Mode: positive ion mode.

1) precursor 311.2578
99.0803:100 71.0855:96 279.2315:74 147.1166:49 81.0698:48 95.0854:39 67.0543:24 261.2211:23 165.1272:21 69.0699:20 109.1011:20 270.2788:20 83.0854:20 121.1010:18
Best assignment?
A weak lead: FA 18:2;O methyl ester, C19H34O3, [M+H]+. Observed at 481 s.
Fragment ions: 279.2315: C18H31O2+ | 261.2211: C18H29O+ | 165.1272: C11H17O+ | 147.1166: C11H15+ | 109.1011: C8H13+ | 99.0803: C6H11O+ | 95.0854: C7H11+ | 83.0854: C6H11+ | 81.0698: C6H9+ | 71.0855: C5H11+ | 69.0699: C5H9+ | 67.0543: C5H7+

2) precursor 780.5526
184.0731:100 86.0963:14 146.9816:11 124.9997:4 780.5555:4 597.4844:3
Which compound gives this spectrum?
Probably PC 36:5, C44H78NO8P, as [M+H]+. Observed at 482 s.
Fragment ions: 780.5555: precursor | 184.0731: C5H15NO4P+ | 124.9997: C2H6O4P+ | 86.0963: C5H12N+

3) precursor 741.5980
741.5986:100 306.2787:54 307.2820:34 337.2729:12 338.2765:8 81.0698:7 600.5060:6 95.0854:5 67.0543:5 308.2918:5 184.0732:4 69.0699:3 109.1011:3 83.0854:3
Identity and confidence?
By mass alone: 109.1011 C8H13+, 95.0854 C7H11+, 81.0698 C6H9+, 69.0699 C5H9+, 67.0543 C5H7+. No formula scored well. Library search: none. Observed at 484 s.

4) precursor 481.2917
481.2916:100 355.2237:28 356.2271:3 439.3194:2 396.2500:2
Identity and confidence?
C28H42NaO5+; most likely C28H42O5 as [M+Na]+. No structure assigned. Likely class: Prenol lipids. Observed at 484 s.
Structure candidates for C28H42O5 [M+Na]+, most likely first: 0.30 Chaxine B, CC(C)C(C)C=CC(C)C1CCC2C(=CC(=O)OC3(C)CCC(O)CC3=O)C(=O)CCC21C | 0.05 CC(C)C(C)C=CC(C)C1CCC2C(=CC(=O)OC3CCC(C)(O)C(=O)C3)C(=O)CCC21C | 0.65 other
Fragment ions: 481.2916: precursor | 355.2237: C21H32NaO3+

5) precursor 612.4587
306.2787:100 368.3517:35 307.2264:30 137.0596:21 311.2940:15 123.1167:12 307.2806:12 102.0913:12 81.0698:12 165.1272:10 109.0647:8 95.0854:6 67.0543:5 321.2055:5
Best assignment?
By mass alone: 165.1272 C11H17O+, 123.1167 C9H15+, 109.0647 C7H9O+, 102.0913 C5H12NO+, 95.0854 C7H11+, 81.0698 C6H9+, 67.0543 C5H7+. Tentative formulas, best first: C33H62N3O7+, score 0.13. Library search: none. Observed at 485 s.

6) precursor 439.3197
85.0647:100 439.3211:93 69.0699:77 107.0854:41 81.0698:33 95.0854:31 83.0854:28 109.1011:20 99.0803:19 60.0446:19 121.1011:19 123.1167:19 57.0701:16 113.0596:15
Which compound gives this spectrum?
Tentative composition C29H43O3+. Observed at 485 s.
Fragment ions: 439.3211: precursor | 123.1167: C9H15+ | 113.0596: C6H9O2+ | 109.1011: C8H13+ | 107.0854: C8H11+ | 99.0803: C6H11O+ | 95.0854: C7H11+ | 85.0647: C5H9O+ | 83.0854: C6H11+ | 81.0698: C6H9+ | 69.0699: C5H9+ | 57.0701: C4H9+

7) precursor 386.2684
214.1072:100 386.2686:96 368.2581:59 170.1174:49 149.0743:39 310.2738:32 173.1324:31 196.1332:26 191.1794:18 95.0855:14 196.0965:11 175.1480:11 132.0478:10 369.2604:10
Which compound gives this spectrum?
C24H36NO3+; most likely C24H35NO3 as [M+H]+. No structure assigned. Observed at 486 s.
Fragment ions: 386.2686: precursor | 368.2581: C24H34NO2+ | 196.1332: C11H18NO2+ | 196.0965: C10H14NO3+ | 191.1794: C14H23+ | 175.1480: C13H19+ | 173.1324: C13H17+ | 170.1174: C9H16NO2+ | 95.0855: C7H11+

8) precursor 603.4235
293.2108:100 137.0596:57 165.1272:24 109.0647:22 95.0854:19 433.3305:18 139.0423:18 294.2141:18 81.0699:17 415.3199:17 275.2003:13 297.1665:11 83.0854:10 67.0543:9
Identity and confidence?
Tentative composition C36H59O7+. Observed at 489 s.
Fragment ions: 433.3305: C27H45O4+ | 415.3199: C27H43O3+ | 293.2108: C18H29O3+ | 275.2003: C18H27O2+ | 165.1272: C11H17O+ | 137.0596: C8H9O2+ | 109.0647: C7H9O+ | 95.0854: C7H11+ | 83.0854: C6H11+ | 81.0699: C6H9+ | 67.0543: C5H7+

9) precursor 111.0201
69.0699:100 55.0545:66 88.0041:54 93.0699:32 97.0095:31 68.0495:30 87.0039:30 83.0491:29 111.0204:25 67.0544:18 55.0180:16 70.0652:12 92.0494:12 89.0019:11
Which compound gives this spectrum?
By mass alone: 55.0180 C3H3O+. No formula scored well. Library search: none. Observed at 489 s.

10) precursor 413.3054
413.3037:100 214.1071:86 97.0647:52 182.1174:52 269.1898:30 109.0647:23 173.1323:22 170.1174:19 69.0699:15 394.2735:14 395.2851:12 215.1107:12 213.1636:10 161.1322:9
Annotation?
Tentative composition C27H41O3+. Observed at 489 s.

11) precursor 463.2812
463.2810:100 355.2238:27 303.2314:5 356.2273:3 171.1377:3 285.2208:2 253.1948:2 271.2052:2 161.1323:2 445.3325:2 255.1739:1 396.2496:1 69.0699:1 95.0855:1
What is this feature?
C28H40NaO4+; most likely C28H40O4 as [M+Na]+. No structure assigned. Observed at 490 s.
Structure candidates for C28H40O4 [M+Na]+, most likely first: 0.43 Jiangxienone, CC(C)C(C)C=CC(C)C1CCC2C(=CC(=O)OC3(C)CCC=CC3=O)C(=O)CCC21C | 0.57 other
Fragment ions: 463.2810: precursor | 355.2238: C21H32NaO3+ | 303.2314: C20H31O2+ | 285.2208: C20H29O+ | 271.2052: C19H27O+ | 253.1948: C19H25+ | 171.1377: C10H19O2+ | 161.1323: C12H17+

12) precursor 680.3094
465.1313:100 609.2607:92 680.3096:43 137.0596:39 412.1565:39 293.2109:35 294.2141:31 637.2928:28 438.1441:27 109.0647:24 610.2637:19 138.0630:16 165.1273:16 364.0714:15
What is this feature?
By mass alone: 165.1273 C11H17O+, 137.0596 C8H9O2+, 109.0647 C7H9O+. No formula scored well. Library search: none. Observed at 490 s.

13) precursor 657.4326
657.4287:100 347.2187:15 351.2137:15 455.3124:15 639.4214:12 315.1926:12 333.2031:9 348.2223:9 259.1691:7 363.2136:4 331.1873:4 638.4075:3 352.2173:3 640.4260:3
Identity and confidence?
Losses from the precursor: H2O to 639.4214. No formula scored well. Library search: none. Observed at 490 s.

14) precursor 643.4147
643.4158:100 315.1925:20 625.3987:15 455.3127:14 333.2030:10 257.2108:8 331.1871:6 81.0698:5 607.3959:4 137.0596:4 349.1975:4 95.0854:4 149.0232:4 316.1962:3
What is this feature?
By mass alone: 137.0596 C8H9O2+, 95.0854 C7H11+, 81.0698 C6H9+. No formula scored well. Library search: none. Observed at 491 s.

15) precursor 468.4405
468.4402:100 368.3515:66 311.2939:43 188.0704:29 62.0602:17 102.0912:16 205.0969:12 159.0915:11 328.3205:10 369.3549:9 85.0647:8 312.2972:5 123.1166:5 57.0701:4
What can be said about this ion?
Tentatively CCCCCCCCCCCCCCCCCC(=O)OCCN1C(C)(C)CC(O)CC1(C)C or a related isomer (C29H57NO3, [M+H]+). Likely class: Fatty Acyls. Observed at 491 s.
Structure candidates for C29H57NO3 [M+H]+, most likely first: 0.69 CCCCCCCCCCCCCCCCCC(=O)OCCN1C(C)(C)CC(O)CC1(C)C | 0.31 other
Fragment ions: 468.4402: precursor | 368.3515: C23H46NO2+ | 328.3205: C20H42NO2+ | 311.2939: C20H39O2+ | 123.1166: C9H15+ | 102.0912: C5H12NO+ | 85.0647: C5H9O+ | 62.0602: C2H8NO+ | 57.0701: C4H9+

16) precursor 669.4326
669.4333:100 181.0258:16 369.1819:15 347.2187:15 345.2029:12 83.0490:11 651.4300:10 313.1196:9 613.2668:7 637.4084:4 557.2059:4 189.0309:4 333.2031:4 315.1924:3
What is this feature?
Tentative composition C38H62NaO8+. Observed at 492 s.
Fragment ions: 669.4333: precursor | 637.4084: C37H58NaO7+ | 347.2187: C19H32NaO4+ | 345.2029: C19H30NaO4+ | 333.2031: C18H30NaO4+ | 315.1924: C18H28NaO3+ | 181.0258: C10H6NaO2+ | 83.0490: C5H7O+

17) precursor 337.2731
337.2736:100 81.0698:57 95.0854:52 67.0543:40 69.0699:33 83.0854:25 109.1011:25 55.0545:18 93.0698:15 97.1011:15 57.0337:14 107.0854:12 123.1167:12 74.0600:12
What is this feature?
A weak lead: MG 18:2, C21H38O4, [M+H-H2O]+. Observed at 492 s.
Fragment ions: 337.2736: precursor | 123.1167: C9H15+ | 109.1011: C8H13+ | 107.0854: C8H11+ | 97.1011: C7H13+ | 95.0854: C7H11+ | 93.0698: C7H9+ | 83.0854: C6H11+ | 81.0698: C6H9+ | 69.0699: C5H9+ | 67.0543: C5H7+ | 57.0337: C3H5O+ | 55.0545: C4H7+

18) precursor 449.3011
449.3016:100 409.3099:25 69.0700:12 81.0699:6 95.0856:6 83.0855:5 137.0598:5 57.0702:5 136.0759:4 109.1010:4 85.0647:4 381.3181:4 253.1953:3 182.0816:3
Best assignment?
Tentative composition C28H42NaO3+. Another ion of the same compound would help confirm this. Observed at 493 s.
Fragment ions: 449.3016: precursor | 409.3099: C28H41O2+ | 253.1953: C19H25+ | 137.0598: C8H9O2+ | 109.1010: C8H13+ | 95.0856: C7H11+ | 85.0647: C5H9O+ | 83.0855: C6H11+ | 81.0699: C6H9+ | 69.0700: C5H9+ | 57.0702: C4H9+

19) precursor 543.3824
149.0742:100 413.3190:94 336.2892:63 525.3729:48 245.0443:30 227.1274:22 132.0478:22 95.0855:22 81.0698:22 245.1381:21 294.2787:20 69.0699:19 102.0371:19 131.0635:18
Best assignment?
C29H55N2O5S+; most likely C29H54N2O5S as [M+H]+. No structure assigned. Observed at 493 s.
Structure candidates for C29H54N2O5S [M+H]+, most likely first: 0.11 CCCCCCCCC=CCCCCCCCC(=O)SCCNC(=O)CCNC(=O)C(O)C(C)(C)CO (in silico) | 0.89 other
Fragment ions: 525.3729: C29H53N2O4S+ | 413.3190: C23H45N2O2S+ | 336.2892: C21H38NO2+ | 294.2787: C19H36NO+ | 245.1381: C12H21O5+ | 227.1274: C12H19O4+ | 149.0742: C5H13N2OS+ | 132.0478: C5H10NOS+ | 131.0635: C5H11N2S+ | 102.0371: C4H8NS+ | 95.0855: C7H11+ | 81.0698: C6H9+ | 69.0699: C5H9+

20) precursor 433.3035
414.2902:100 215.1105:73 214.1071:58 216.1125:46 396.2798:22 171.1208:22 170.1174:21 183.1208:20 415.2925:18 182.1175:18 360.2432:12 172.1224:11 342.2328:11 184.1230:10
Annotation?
By mass alone: 170.1174 C9H16NO2+. No formula scored well. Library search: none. Observed at 494 s.

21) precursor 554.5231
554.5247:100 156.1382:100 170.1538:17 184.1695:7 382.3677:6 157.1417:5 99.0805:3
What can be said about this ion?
By mass alone: 170.1538 C10H20NO+, 156.1382 C9H18NO+. Tentative formulas, best first: C33H68N3O3+, score 0.30. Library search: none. Observed at 495 s.

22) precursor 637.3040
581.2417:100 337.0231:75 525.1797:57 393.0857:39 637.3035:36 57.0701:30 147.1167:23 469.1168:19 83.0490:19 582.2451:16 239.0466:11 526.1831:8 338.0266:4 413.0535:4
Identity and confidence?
Tentatively CC(C)(C)c1ccc(OP2(=O)OCC3(CO2)COP(=O)(Oc2ccc(C(C)(C)C)cc2C(C)(C)C)OC3)c(C(C)(C)C)c1 (C33H50O8P2, [M+H]+). Likely class: Organic phosphoric acids and derivatives. Observed at 495 s.
Structure candidates for C33H50O8P2 [M+H]+, most likely first: 0.64 CC(C)(C)c1ccc(OP2(=O)OCC3(CO2)COP(=O)(Oc2ccc(C(C)(C)C)cc2C(C)(C)C)OC3)c(C(C)(C)C)c1 | 0.36 other
Fragment ions: 637.3035: precursor | 581.2417: C29H43O8P2+ | 525.1797: C25H35O8P2+ | 469.1168: C21H27O8P2+ | 393.0857: C15H23O8P2+ | 337.0231: C11H15O8P2+ | 239.0466: C11H12O4P+ | 147.1167: C11H15+ | 83.0490: C5H7O+ | 57.0701: C4H9+

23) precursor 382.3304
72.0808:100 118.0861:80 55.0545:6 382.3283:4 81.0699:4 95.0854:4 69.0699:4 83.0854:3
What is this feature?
A weak lead: FA 18:1 amide of valine, C23H43NO3, [M+H]+. Observed at 496 s.
Fragment ions: 382.3283: precursor | 118.0861: C5H12NO2+ | 81.0699: C6H9+ | 72.0808: C4H10N+ | 55.0545: C4H7+

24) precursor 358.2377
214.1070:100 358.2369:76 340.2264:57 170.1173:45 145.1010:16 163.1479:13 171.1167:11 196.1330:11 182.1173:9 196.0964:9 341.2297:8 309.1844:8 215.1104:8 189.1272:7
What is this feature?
Losses from the precursor: H2O to 340.2264. By mass alone: 171.1167 C13H15+, 170.1173 C9H16NO2+, 163.1479 C12H19+, 145.1010 C11H13+. No formula scored well. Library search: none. Observed at 496 s.

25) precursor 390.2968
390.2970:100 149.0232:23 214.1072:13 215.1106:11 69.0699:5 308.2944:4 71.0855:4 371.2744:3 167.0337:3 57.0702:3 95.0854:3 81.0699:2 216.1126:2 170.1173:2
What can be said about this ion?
Tentative composition C22H41NNaO3+. Observed at 497 s.

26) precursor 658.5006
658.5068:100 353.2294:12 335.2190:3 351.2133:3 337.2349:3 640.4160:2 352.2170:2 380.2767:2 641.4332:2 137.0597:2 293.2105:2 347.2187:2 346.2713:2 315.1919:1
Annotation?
By mass alone: 137.0597 C8H9O2+. No formula scored well. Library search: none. Observed at 497 s.

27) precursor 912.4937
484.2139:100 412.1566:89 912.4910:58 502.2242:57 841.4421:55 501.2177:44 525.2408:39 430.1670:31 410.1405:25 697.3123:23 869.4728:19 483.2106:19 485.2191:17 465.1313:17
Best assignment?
No formula scored well. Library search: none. Observed at 497 s.

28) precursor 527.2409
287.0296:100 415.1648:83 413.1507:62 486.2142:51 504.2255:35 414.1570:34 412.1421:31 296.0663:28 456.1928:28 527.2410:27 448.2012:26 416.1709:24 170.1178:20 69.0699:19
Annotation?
By mass alone: 170.1178 C9H16NO2+, 69.0699 C5H9+. Tentative formulas, best first: C25H39N2O8S+, score 0.09. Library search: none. Observed at 497 s.

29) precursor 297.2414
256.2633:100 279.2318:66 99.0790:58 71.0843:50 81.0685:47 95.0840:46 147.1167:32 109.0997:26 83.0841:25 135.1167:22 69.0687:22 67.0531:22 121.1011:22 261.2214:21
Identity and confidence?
The ion is C18H33O3+. Possibly formed in the source. Observed at 498 s.

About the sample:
Source: Alternaria
MS platform: Q Exactive
This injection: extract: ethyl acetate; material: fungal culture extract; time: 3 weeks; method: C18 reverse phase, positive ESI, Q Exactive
Dataset: Chemical and Genetic Fungal Diversity
Repository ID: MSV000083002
